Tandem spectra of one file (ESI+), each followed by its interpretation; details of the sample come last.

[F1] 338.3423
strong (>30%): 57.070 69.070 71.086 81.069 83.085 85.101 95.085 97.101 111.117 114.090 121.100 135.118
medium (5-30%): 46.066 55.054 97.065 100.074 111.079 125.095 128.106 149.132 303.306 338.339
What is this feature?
Peaks explained: 97.101 C7H13+, 95.085 C7H11+, 69.070 C5H9+, 57.070 C4H9+. A weak lead: FA 22:1 amide, C22H43NO, [M+H]+.

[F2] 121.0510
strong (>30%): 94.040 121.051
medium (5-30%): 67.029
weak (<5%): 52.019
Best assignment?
Assigned ions: 94.040 C4H4N3+, 67.029 C3H3N2+. Likely Purine, c1ncc2nc[nH]c2n1 (C5H4N4, [M+H]+).
Structure candidates for C5H4N4 [M+H]+, most likely first: Purine, c1ncc2nc[nH]c2n1 (86%); other (14%)

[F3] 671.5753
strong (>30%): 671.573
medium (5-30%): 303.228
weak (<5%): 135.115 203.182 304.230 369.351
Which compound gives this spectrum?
Peaks explained: 369.351 C27H45+, 303.228 C18H32NaO2+. A weak lead: CE 18:2, C45H76O2, [M+Na]+.

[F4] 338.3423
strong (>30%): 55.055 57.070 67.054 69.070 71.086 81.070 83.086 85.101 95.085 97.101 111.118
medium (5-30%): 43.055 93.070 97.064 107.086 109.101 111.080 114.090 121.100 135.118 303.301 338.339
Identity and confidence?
Likely the lipid FA 22:1 amide (C22H43NO, [M+H]+). This scan alone may not settle the call.

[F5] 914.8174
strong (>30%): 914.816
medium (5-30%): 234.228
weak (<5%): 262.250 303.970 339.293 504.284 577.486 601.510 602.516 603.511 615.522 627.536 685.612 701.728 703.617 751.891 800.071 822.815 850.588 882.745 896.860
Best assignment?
Best ion formula, uncertain: C58H108NO6+.

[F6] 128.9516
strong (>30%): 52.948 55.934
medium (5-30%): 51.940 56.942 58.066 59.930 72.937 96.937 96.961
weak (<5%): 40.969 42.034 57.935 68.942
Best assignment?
Reads as inorganic or metal-containing ion.

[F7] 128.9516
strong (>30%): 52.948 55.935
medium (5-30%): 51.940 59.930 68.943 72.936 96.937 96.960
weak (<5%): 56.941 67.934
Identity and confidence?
Reads as inorganic or metal-containing ion.

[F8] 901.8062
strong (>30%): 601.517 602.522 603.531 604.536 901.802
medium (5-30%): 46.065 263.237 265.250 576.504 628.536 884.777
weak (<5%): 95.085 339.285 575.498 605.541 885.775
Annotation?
Losses from the precursor: NH3 to 884.777. Low-mass fragments fit 46.065 C2H8N+.

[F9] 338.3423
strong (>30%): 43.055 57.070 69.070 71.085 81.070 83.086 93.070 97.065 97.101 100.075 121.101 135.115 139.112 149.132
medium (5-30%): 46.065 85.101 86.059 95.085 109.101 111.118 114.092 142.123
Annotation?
Fragment formulas: 97.101 C7H13+, 83.086 C6H11+, 69.070 C5H9+, 57.070 C4H9+. A weak lead: FA 22:1 amide, C22H43NO, [M+H]+.

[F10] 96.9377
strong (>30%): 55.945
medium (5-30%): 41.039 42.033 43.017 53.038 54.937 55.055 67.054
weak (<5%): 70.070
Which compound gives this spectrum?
Reads as inorganic or metal-containing ion.

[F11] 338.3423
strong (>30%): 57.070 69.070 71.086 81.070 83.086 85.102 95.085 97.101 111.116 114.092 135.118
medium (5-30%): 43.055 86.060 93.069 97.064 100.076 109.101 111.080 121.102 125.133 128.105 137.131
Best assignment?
Peaks explained: 83.086 C6H11+, 69.070 C5H9+. A weak lead: FA 22:1 amide, C22H43NO, [M+H]+.

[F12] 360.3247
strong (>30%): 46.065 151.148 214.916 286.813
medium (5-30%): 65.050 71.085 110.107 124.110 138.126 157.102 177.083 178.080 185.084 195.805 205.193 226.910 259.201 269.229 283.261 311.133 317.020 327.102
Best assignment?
Ion formula C22H43NNaO+; adduct and structure open. This ion alone may not settle the call.

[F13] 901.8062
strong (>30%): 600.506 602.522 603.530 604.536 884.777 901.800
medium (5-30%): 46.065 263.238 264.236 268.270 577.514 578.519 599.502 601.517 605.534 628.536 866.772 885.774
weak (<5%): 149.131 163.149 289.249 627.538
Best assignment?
Losses from the precursor: NH3 to 884.777. Low-mass fragments fit 46.065 C2H8N+.

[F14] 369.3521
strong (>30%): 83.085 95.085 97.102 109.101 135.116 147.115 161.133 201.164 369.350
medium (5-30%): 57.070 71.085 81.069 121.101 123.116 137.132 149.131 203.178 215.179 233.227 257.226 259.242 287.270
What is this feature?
Assigned ions: 161.133 C12H17+, 95.085 C7H11+. Ion formula C27H45+; adduct and structure open. Class: Steroids and steroid derivatives.

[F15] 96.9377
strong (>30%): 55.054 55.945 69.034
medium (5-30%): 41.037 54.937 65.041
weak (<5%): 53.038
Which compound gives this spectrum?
Reads as inorganic or metal-containing ion. This scan alone may not settle the call.

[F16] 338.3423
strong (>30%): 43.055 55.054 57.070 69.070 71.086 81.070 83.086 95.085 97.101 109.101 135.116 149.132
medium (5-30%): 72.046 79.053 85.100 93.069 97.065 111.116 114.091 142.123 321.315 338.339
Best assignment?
Main product ions: 69.070 C5H9+, 57.070 C4H9+. A weak lead: FA 22:1 amide, C22H43NO, [M+H]+.

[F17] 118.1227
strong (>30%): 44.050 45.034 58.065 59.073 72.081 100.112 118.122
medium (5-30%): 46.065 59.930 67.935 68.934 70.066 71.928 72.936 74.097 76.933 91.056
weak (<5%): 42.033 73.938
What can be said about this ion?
Assigned ions: 100.112 C6H14N+, 58.065 C3H8N+, 44.050 C2H6N+. Likely N,N-Diethylethanolamine, CCN(CC)CCO (C6H15NO, [M+H]+). Class: Organonitrogen compounds.
Structure candidates for C6H15NO [M+H]+, most likely first: N,N-Diethylethanolamine, CCN(CC)CCO (78%); other (22%)

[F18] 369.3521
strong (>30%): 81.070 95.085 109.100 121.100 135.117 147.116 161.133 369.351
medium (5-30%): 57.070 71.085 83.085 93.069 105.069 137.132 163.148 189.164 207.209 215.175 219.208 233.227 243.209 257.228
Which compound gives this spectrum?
Peaks explained: 161.133 C12H17+, 147.116 C11H15+. Tentatively 5-beta-cholestan-3-beta,6-beta-diol, CC(C)CCCC(C)C1CCC2C3CC(O)C4CC(O)CCC4(C)C3CCC12C or a related isomer (C27H48O2, [M+H-2H2O]+). Class: Steroids and steroid derivatives.

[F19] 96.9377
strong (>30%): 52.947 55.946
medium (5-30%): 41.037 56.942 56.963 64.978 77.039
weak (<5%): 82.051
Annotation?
Reads as inorganic or metal-containing ion.

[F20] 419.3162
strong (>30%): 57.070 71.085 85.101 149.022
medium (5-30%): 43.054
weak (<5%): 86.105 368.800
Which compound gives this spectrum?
Best ion formula, uncertain: C26H43O4+. This spectrum alone may not be enough to confirm it.

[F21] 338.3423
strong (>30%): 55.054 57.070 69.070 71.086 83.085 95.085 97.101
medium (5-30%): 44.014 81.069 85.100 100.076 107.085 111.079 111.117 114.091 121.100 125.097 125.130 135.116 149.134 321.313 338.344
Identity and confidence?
Fragment formulas: 97.101 C7H13+, 95.085 C7H11+, 83.085 C6H11+, 71.086 C5H11+, 69.070 C5H9+, 57.070 C4H9+. A weak lead: FA 22:1 amide, C22H43NO, [M+H]+.

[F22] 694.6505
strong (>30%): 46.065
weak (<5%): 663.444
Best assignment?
Candidate ion formulas, none certain: C47H84NO2+ 0.67. Low-mass fragments fit 46.065 C2H8N+.

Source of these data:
Sample origin: Homo sapiens
Mass spectrometer: 6545 Q-TOF LC/MS
Dose: 15 uL injection
Project: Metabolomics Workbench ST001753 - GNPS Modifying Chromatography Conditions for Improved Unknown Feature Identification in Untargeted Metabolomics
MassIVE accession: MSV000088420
